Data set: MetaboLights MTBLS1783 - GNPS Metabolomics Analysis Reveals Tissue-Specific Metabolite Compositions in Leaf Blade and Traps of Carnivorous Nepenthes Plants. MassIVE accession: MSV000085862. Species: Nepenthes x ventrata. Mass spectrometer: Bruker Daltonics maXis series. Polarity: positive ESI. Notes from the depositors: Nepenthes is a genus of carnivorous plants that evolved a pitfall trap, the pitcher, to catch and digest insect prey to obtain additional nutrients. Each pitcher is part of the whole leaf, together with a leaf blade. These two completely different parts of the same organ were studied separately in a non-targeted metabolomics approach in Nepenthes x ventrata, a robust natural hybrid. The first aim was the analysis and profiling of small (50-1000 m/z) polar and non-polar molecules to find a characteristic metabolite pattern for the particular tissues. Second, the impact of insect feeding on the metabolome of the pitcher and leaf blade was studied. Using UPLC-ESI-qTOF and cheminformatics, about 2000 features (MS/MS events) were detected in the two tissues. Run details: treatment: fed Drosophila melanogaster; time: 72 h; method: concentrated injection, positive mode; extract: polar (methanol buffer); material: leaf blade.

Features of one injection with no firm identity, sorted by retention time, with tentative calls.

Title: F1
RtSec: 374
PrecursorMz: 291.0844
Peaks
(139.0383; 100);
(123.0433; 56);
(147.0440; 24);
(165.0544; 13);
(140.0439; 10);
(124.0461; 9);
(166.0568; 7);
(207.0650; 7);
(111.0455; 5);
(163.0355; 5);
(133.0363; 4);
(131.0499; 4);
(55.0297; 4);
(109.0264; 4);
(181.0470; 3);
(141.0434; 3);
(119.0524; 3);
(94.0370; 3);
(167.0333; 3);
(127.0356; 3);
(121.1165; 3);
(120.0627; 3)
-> Likely epicatechin, Oc1cc(O)c2c(c1)OC(c1ccc(O)c(O)c1)C(O)C2 (C15H14O6, [M+H]+). Class: Flavonoids.
Peak assignments: 123.0433 = C7H7O2+; 139.0383 = C7H7O3+; 147.0440 = C9H7O2+; 165.0544 = C9H9O3+; 207.0650 = C11H11O4+ loss of C4H4O2
Ranked candidates for C15H14O6 [M+H]+: epicatechin, Oc1cc(O)c2c(c1)OC(c1ccc(O)c(O)c1)C(O)C2 (0.80); not listed (0.20)

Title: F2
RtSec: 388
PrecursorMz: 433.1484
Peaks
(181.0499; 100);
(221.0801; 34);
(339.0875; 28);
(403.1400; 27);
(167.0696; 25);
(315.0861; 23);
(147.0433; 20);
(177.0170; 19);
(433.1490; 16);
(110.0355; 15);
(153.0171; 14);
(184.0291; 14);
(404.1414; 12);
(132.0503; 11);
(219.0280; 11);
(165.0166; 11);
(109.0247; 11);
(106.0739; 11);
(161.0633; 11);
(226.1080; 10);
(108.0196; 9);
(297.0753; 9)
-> Ion formula probably C22H25O9+.
Peak assignments: 110.0355 = C6H6O2+•; 147.0433 = C9H7O2+; 153.0171 = C7H5O4+; 167.0696 = C9H11O3+; 177.0170 = C9H5O4+; 181.0499 = C9H9O4+; 219.0280 = C11H7O5+; 221.0801 = C12H13O4+; 297.0753 = C17H13O5+; 315.0861 = C17H15O6+; 433.1490 = C22H25O9+ precursor

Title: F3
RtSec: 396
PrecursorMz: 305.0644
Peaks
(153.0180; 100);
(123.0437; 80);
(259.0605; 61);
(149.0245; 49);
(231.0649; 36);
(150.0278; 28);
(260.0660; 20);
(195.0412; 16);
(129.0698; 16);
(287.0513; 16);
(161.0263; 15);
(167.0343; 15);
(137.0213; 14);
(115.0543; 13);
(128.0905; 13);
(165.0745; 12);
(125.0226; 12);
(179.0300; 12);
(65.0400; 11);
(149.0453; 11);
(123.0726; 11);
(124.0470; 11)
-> [M+H]+ of C15H12O7; best candidate, uncertain: Taxifolin, O=C1c2c(O)cc(O)cc2OC(c2ccc(O)c(O)c2)C1O.
Peak assignments: 115.0543 = C9H7+; 123.0437 = C7H7O2+; 125.0226 = C6H5O3+; 129.0698 = C10H9+; 153.0180 = C7H5O4+; 167.0343 = C8H7O4+; 231.0649 = C13H11O4+ loss of C2H2O3; 259.0605 = C14H11O5+ loss of CH2O2
Ranked candidates for C15H12O7 [M+H]+: Taxifolin, O=C1c2c(O)cc(O)cc2OC(c2ccc(O)c(O)c2)C1O (0.57); not listed (0.43)

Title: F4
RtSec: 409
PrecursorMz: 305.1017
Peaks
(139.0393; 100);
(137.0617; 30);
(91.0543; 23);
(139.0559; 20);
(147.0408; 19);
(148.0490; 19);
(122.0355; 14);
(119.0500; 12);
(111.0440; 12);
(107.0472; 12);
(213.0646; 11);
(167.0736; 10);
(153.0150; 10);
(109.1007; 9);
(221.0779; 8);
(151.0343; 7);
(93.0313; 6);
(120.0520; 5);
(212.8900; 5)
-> C16H17O6+; most likely C16H16O6 as [M+H]+. No structure assigned.
Peak assignments: 91.0543 = C7H7+; 109.1007 = C8H13+; 111.0440 = C6H7O2+; 122.0355 = C7H6O2+•; 139.0393 = C7H7O3+
Ranked candidates for C16H16O6 [M+H]+: Symplocosidin, COc1cc(C2Oc3cc(O)cc(O)c3CC2O)ccc1O (0.38); Meciadanol, COC1Cc2c(O)cc(O)cc2OC1c1ccc(O)c(O)c1 (0.11); 4'-O-Methylcatechin, COc1ccc(C2Oc3cc(O)cc(O)c3CC2O)cc1O (0.04); Cc1cc(C2Oc3cc(O)cc(O)c3CC2O)cc(O)c1O (0.03); Cc1c(C2Oc3cc(O)cc(O)c3CC2O)ccc(O)c1O (0.03); not listed (0.41)

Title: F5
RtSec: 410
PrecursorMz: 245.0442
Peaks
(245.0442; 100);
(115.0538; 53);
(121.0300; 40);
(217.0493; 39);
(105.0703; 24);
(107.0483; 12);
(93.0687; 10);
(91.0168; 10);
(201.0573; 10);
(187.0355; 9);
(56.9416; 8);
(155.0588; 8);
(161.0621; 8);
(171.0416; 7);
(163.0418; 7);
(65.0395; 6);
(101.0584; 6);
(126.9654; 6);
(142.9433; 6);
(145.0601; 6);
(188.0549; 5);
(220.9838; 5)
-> Ion formula probably C13H9O5+. May be an in-source fragment.

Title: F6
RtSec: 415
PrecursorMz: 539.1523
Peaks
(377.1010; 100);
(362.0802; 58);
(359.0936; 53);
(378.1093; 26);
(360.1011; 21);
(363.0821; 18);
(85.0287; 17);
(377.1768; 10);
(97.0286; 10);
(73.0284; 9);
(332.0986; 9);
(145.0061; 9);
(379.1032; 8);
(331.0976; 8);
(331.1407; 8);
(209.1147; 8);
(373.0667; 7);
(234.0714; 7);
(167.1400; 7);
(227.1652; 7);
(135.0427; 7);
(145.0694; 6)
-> Ion formula probably C28H27O11+. A better scan would help confirm this.

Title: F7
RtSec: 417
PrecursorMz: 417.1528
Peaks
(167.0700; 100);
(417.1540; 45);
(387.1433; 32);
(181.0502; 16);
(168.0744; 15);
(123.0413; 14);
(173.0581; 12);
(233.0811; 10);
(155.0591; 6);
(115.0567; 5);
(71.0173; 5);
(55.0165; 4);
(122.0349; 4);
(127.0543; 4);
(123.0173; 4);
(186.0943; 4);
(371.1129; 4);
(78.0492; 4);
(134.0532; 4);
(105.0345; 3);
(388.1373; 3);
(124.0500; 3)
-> C22H25O8+; most likely C22H24O8 as [M+H]+. No structure assigned. A better scan would help confirm this.
Peak assignments: 127.0543 = C10H7+; 167.0700 = C9H11O3+; 233.0811 = C13H13O4+; 387.1433 = C21H23O7+ loss of CH2O; 417.1540 = C22H25O8+ precursor

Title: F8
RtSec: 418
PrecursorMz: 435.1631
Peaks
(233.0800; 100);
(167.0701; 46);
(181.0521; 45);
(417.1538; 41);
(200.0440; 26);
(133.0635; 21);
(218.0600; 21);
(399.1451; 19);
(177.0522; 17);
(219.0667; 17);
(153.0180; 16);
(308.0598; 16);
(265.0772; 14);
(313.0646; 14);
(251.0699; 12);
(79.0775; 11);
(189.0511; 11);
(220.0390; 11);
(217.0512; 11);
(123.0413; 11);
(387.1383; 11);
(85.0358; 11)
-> Ion formula probably C22H27O9+. This ion alone may not settle the call.

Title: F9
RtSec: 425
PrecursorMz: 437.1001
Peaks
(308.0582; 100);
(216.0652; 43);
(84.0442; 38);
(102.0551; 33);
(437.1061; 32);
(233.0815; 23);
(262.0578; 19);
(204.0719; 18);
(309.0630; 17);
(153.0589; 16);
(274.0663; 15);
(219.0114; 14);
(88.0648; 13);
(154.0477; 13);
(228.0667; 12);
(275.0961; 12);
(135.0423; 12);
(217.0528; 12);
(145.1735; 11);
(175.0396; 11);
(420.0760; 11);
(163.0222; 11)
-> Mass differences fit C5H7NO3 to 308.0582. Low-mass fragments fit 102.0551 C4H8NO2+, 84.0442 C4H6NO+. No confident formula. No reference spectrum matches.

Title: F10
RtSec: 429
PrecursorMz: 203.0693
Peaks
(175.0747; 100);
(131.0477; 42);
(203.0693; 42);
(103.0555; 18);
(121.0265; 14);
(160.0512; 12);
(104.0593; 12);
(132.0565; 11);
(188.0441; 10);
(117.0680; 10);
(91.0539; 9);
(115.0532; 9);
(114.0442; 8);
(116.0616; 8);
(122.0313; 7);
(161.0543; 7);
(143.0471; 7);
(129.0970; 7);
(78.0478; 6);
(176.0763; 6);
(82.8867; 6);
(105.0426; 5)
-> Ion formula probably C12H11O3+. This spectrum alone may not be enough to confirm it.
Peak assignments: 91.0539 = C7H7+; 115.0532 = C9H7+ loss of C3H4O3; 132.0565 = C9H8O+•; 160.0512 = C10H8O2+•; 175.0747 = C11H11O2+ loss of CO; 203.0693 = C12H11O3+ precursor

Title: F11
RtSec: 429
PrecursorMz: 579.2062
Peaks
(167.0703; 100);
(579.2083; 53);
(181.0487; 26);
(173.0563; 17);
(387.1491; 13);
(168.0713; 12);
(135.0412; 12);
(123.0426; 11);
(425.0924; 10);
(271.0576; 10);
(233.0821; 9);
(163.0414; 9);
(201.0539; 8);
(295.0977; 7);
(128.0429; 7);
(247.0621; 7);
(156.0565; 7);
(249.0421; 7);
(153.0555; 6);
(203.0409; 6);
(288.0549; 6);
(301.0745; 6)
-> Low-mass fragments fit 167.0703 C9H11O3+. No confident formula. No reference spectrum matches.

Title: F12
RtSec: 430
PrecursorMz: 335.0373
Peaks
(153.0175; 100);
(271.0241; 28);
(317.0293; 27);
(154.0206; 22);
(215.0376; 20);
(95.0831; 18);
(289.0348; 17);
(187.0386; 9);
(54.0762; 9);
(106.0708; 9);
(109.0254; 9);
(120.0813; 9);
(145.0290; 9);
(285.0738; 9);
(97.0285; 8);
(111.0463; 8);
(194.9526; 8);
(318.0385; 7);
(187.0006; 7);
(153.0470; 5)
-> C15H11O9+; most likely C15H10O9 as [M+H]+. No structure assigned. A better scan would help confirm this.
Peak assignments: 97.0285 = C5H5O2+; 145.0290 = C9H5O2+; 153.0175 = C7H5O4+; 187.0386 = C11H7O3+; 289.0348 = C14H9O7+ loss of CH2O2; 317.0293 = C15H9O8+ loss of H2O

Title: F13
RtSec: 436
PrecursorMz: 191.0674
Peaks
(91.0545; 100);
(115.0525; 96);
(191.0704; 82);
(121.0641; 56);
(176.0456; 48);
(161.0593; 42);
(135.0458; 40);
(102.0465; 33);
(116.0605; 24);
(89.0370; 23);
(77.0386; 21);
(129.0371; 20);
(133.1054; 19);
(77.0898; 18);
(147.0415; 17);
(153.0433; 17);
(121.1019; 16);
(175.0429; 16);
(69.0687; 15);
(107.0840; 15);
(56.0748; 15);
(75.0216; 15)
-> Low-mass fragments fit 91.0545 C7H7+, 77.0386 C6H5+. No confident formula. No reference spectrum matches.

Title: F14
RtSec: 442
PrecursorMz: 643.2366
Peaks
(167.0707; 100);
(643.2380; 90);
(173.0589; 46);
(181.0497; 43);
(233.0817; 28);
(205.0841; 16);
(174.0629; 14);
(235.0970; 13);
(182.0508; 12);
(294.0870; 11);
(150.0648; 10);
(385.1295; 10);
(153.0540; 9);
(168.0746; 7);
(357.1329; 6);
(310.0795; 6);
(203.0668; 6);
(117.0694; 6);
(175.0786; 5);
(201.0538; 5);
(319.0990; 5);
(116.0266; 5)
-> Composition C33H39O13+; not identified further. Class: Furanoid lignans. A better scan would help confirm this.
Peak assignments: 117.0694 = C9H9+; 153.0540 = C8H9O3+; 167.0707 = C9H11O3+; 173.0589 = C11H9O2+; 181.0497 = C9H9O4+; 201.0538 = C12H9O3+; 235.0970 = C13H15O4+; 294.0870 = C18H14O4+•; 357.1329 = C20H21O6+; 643.2380 = C33H39O13+ precursor

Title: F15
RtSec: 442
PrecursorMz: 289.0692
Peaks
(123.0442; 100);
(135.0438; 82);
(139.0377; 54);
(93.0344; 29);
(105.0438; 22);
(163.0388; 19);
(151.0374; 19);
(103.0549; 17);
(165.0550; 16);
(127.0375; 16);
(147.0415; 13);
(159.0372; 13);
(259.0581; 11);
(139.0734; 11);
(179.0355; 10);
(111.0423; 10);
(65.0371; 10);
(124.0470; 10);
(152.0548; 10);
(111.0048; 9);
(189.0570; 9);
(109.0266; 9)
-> C15H13O6+; most likely C15H12O6 as [M+H]+. No structure assigned. A better scan would help confirm this.
Peak assignments: 103.0549 = C8H7+; 123.0442 = C7H7O2+; 135.0438 = C8H7O2+; 139.0377 = C7H7O3+; 163.0388 = C9H7O3+; 165.0550 = C9H9O3+

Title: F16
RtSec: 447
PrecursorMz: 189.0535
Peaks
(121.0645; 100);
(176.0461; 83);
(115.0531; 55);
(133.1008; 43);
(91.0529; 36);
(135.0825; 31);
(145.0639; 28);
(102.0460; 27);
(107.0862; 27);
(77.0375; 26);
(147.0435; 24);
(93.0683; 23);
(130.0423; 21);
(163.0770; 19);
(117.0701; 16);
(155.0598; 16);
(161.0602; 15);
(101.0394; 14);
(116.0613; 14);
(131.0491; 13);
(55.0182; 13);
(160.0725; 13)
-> Ion formula probably C11H9O3+.
Peak assignments: 55.0182 = C3H3O+; 77.0375 = C6H5+; 102.0460 = C8H6+•; 115.0531 = C9H7+ loss of C2H2O3; 116.0613 = C9H8+•; 117.0701 = C9H9+ loss of C2O3; 131.0491 = C9H7O+ loss of C2H2O2; 145.0639 = C10H9O+ loss of CO2; 147.0435 = C9H7O2+ loss of C2H2O; 161.0602 = C10H9O2+ loss of CO; 176.0461 = C10H8O3+•

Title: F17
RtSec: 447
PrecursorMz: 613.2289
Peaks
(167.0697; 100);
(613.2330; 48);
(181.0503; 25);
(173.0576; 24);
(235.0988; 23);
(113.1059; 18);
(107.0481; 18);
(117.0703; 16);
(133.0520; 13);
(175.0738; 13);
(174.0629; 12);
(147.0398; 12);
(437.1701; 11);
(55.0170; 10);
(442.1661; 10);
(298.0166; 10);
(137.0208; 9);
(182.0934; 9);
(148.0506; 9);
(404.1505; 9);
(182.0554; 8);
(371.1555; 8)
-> Ion formula probably C32H37O12+. A better scan would help confirm this.

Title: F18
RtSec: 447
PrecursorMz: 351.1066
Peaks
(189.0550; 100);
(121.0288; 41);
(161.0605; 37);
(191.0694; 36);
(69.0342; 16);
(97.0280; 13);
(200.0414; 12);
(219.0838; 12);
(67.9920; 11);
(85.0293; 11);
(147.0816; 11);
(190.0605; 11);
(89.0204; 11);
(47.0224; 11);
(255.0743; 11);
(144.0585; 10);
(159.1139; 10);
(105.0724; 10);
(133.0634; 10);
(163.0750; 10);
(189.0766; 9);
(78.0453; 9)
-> C17H19O8+; most likely C17H18O8 as [M+H]+. No structure assigned.
Peak assignments: 69.0342 = C4H5O+; 97.0280 = C5H5O2+; 121.0288 = C7H5O2+; 163.0750 = C10H11O2+; 189.0550 = C11H9O3+; 191.0694 = C11H11O3+

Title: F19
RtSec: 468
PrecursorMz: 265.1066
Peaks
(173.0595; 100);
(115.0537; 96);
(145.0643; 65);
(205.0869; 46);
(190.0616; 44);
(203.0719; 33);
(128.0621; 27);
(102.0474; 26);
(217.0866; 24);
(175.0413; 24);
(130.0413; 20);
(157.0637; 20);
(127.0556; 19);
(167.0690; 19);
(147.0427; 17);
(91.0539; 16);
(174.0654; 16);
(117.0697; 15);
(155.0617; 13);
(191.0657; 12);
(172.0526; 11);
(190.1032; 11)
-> Ion formula probably C14H17O5+.
Peak assignments: 91.0539 = C7H7+; 115.0537 = C9H7+; 117.0697 = C9H9+; 128.0621 = C10H8+•; 130.0413 = C9H6O+•; 145.0643 = C10H9O+; 157.0637 = C11H9O+; 167.0690 = C9H11O3+ loss of C5H6O2; 173.0595 = C11H9O2+ loss of C3H8O3; 190.0616 = C11H10O3+•
Ranked candidates for C14H16O5 [M+H]+: COC(=O)C=CC=Cc1cc(OC)c(O)c(OC)c1 (0.37); not listed (0.63)

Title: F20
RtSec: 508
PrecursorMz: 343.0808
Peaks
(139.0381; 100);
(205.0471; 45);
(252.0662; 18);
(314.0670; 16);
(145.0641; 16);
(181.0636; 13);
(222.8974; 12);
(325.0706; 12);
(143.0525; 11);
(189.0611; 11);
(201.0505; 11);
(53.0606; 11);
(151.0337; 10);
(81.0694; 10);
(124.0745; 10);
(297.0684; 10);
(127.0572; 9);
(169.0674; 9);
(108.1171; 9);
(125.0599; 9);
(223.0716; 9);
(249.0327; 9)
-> Ion formula probably C18H15O7+. A better scan would help confirm this.

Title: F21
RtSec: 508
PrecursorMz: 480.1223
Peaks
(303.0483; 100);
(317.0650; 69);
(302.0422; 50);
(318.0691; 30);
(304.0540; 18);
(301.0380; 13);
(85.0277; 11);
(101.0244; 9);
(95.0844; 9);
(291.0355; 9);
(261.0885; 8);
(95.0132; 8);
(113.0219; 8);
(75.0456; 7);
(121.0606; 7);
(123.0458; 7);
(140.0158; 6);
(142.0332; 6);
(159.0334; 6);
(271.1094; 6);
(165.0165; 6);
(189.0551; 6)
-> Ion formula probably C22H23O12+. What was isolated is the M+1 isotope of that ion.

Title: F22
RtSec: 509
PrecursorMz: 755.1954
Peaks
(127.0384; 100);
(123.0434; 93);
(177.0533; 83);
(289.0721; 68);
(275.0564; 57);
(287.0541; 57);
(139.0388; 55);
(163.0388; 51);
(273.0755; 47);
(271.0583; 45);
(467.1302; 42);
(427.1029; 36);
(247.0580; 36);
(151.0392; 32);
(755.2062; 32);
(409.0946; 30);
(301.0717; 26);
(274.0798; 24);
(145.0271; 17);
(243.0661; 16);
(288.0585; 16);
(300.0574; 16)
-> C40H35O15+; most likely C40H34O15 as [M+H]+. No structure assigned.
Peak assignments: 123.0434 = C7H7O2+; 127.0384 = C6H7O3+; 139.0388 = C7H7O3+; 151.0392 = C8H7O3+; 163.0388 = C9H7O3+; 177.0533 = C10H9O3+; 273.0755 = C15H13O5+; 287.0541 = C15H11O6+; 427.1029 = C22H19O9+
Ranked candidates for C40H34O15 [M+H]+: COc1cc(C=CC(=O)OC2Cc3c(O)cc(O)c(C4c5c(O)cc(O)cc5OC(c5ccc(O)c(O)c5)C4O)c3OC2c2ccc(O)c(O)c2)ccc1O (in silico) (0.19); not listed (0.81)
